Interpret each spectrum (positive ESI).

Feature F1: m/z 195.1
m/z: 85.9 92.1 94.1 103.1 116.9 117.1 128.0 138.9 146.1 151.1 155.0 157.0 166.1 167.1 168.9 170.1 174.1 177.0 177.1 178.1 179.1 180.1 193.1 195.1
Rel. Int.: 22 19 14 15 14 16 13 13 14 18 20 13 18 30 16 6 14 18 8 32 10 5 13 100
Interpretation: Ion formula probably C13H11N2+. This scan alone may not settle the call. RT = 3.2 min

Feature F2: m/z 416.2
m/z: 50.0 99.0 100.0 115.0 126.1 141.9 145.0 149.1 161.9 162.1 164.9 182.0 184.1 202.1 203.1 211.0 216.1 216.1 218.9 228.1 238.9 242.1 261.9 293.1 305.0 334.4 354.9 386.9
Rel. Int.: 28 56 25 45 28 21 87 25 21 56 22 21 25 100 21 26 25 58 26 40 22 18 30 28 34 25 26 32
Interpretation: The ion is C20H34NO8+. This scan alone may not settle the call. RT = 3.2 min

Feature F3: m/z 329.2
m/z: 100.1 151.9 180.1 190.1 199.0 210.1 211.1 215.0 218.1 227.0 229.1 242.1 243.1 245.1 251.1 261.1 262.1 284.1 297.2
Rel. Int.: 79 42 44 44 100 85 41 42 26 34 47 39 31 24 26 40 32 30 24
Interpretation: The ion is C19H25N2OS+. RT = 3.5 min

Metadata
MS platform: maXis
Preparation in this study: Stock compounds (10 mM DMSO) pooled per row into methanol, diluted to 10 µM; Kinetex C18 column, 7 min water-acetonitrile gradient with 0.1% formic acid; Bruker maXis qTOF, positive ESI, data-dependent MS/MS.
Dose: 10 µM
Run type: standard
Extract: methanol
Project: NIH Pharmacologically Active Library
MassIVE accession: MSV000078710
